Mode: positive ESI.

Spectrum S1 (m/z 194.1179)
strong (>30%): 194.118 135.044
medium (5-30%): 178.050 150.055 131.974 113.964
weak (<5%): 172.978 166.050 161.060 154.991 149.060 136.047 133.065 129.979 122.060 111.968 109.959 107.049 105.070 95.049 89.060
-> Main product ions: 150.055 C8H8NO2+, 135.044 C8H7O2+, 107.049 C7H7O+. C11H16NO2+; most likely C11H15NO2 as [M+H]+. No structure assigned. Elutes at 283 s.

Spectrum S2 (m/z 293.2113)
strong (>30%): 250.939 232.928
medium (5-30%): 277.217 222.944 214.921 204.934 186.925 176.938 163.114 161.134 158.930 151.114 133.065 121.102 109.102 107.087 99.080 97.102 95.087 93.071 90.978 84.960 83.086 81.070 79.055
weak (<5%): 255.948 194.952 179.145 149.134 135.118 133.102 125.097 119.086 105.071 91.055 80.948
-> Ion formula C18H29O3+; adduct and structure open. A better scan would help confirm this. Some main peaks are unassigned, so the spectrum may be mixed. Elutes at 280 s.

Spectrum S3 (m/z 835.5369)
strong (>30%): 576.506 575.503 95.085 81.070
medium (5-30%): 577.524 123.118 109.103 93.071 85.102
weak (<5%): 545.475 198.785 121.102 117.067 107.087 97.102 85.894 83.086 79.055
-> Main product ions: 575.503 C37H67O4+, 95.085 C7H11+, 81.070 C6H9+. Tentative composition C43H80O13P+. Elutes at 282 s.

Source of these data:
Organism: Zea mays
Mass spectrometer: Q-Exactive
Preparation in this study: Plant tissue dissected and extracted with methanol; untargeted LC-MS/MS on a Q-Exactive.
Treatment: untreated control
Extract: methanol
Material: corn plant tissue
Project: Corn-Bacillus Interaction V
Repository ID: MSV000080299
